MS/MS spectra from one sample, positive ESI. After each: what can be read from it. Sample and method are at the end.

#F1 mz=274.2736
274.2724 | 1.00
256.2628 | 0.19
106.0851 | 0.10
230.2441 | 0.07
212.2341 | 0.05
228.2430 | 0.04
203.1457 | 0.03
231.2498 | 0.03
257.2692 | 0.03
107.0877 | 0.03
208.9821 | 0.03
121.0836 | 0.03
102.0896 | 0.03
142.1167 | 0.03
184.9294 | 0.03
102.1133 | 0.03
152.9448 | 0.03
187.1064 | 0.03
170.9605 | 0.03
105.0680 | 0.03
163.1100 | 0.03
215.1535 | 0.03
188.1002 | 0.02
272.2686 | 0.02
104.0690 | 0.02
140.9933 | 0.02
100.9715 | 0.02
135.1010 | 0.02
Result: Best ion formula, uncertain: C16H36NO2+. tR 1079 s.

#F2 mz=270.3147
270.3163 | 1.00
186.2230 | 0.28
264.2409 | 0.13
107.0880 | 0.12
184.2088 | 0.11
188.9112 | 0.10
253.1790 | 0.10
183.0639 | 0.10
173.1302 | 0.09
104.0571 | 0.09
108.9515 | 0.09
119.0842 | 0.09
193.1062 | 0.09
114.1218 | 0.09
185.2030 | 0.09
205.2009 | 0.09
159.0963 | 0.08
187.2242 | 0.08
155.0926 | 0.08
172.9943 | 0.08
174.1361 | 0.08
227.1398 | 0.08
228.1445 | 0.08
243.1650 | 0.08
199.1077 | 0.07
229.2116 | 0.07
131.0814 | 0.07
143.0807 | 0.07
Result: Best ion formula, uncertain: C18H40N+. tR 1092 s.

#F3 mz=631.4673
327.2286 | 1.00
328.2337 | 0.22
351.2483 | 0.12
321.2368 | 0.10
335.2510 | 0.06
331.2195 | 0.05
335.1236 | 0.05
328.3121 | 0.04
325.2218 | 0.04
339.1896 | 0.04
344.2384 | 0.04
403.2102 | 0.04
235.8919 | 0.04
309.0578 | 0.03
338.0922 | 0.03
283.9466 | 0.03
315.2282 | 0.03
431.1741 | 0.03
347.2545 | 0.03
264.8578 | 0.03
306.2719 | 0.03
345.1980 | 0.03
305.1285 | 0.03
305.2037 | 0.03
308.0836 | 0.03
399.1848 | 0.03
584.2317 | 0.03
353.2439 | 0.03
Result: Tentative formulas, best first: C37H63N2O6+, score 0.12. tR 1123 s.

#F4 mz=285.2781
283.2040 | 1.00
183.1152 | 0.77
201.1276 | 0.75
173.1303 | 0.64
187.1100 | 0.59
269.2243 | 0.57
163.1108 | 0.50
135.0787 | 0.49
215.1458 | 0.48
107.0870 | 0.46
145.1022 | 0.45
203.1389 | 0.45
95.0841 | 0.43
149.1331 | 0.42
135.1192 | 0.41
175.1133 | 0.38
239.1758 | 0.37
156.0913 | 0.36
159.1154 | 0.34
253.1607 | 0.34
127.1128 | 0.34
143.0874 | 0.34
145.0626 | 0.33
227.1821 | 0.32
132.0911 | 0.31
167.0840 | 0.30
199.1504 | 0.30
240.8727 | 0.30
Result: Best ion formula, uncertain: C18H37O2+. This scan alone may not settle the call. Much of the strong signal is not assigned to this ion. tR 1126 s.

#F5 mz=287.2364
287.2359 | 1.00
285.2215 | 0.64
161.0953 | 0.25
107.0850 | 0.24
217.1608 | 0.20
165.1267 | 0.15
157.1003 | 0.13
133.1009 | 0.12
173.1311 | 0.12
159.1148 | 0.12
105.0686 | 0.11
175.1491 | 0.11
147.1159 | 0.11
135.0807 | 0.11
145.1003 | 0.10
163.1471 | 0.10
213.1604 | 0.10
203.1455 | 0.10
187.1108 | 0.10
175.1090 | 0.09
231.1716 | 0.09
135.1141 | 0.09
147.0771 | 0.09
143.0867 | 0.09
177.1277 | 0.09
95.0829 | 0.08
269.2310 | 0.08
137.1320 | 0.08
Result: The ion is C20H31O+. tR 1133 s.
Annotated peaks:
  m/z 105.0686 C8H9+
  m/z 107.0850 C8H11+
  m/z 133.1009 C10H13+
  m/z 135.0807 C9H11O+
  m/z 137.1320 C10H17+
  m/z 143.0867 C11H11+
  m/z 145.1003 C11H13+
  m/z 147.1159 C11H15+
  m/z 157.1003 C12H13+
  m/z 161.0953 C11H13O+
  m/z 163.1471 C12H19+
  m/z 165.1267 C11H17O+
  m/z 173.1311 C13H17+
  m/z 175.1491 C13H19+
  m/z 177.1277 C12H17O+
  m/z 187.1108 C13H15O+
  m/z 203.1455 C14H19O+
  m/z 217.1608 C15H21O+
  m/z 287.2359 C20H31O+ precursor

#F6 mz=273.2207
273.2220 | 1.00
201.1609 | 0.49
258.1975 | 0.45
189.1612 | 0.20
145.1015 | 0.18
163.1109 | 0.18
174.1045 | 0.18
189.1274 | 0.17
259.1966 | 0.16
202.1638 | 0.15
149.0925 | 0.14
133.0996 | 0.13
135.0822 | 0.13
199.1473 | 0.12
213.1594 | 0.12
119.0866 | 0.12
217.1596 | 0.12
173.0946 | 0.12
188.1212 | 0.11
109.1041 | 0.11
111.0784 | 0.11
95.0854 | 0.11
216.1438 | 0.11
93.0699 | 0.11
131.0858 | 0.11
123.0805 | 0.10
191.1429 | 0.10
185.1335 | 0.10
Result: Best ion formula, uncertain: C19H29O+. tR 1139 s.
Annotated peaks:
  m/z 93.0699 C7H9+
  m/z 95.0854 C7H11+
  m/z 119.0866 C9H11+
  m/z 123.0805 C8H11O+
  m/z 131.0858 C10H11+
  m/z 133.0996 C10H13+
  m/z 135.0822 C9H11O+
  m/z 145.1015 C11H13+
  m/z 163.1109 C11H15O+
  m/z 173.0946 C12H13O+
  m/z 185.1335 C14H17+
  m/z 189.1274 C13H17O+
  m/z 191.1429 C13H19O+
  m/z 199.1473 C15H19+
  m/z 217.1596 C15H21O+
  m/z 273.2220 C19H29O+ precursor

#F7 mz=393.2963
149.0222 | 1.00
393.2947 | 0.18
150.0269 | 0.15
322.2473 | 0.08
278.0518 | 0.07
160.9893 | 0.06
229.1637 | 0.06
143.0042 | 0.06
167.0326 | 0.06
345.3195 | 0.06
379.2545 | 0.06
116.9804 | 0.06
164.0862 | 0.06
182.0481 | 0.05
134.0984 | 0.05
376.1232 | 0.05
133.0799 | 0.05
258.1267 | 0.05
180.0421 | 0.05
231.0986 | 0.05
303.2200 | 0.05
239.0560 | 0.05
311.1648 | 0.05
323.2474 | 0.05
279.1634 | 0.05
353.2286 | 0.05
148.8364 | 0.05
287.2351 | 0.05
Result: Ion C22H42NaO4+, likely [M+Na]+ of C22H42O4; structure open. This scan alone may not settle the call. tR 1140 s.
Ranked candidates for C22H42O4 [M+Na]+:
  Dioctyl adipate, CCCCCCCCOC(=O)CCCCC(=O)OCCCCCCCC 0.16
  not listed 0.84

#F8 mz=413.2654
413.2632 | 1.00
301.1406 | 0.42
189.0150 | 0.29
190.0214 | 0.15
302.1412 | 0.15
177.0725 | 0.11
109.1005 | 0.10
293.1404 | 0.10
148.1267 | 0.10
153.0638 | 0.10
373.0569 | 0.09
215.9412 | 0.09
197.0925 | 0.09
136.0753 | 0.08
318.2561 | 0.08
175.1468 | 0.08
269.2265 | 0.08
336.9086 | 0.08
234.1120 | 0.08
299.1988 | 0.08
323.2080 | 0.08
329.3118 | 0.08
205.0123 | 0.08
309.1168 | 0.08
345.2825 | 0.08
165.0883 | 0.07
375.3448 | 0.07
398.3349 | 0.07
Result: Best ion formula, uncertain: C24H38NaO4+. tR 1142 s.

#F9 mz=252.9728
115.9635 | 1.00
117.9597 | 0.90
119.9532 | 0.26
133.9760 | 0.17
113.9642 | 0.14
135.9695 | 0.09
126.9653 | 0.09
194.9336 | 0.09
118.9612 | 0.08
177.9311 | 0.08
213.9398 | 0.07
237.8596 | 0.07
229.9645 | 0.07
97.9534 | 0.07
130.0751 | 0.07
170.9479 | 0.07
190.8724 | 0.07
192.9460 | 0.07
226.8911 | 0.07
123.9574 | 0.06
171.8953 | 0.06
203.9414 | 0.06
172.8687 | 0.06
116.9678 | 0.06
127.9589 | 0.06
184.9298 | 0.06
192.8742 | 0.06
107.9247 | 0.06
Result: Likely inorganic or metal-containing ion. tR 1189 s.

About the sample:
MS platform: maXis
Sample: run type: blank
Study: Cave Bacteria Metabolic Profiling
Keywords: Cave Bacteria
Repository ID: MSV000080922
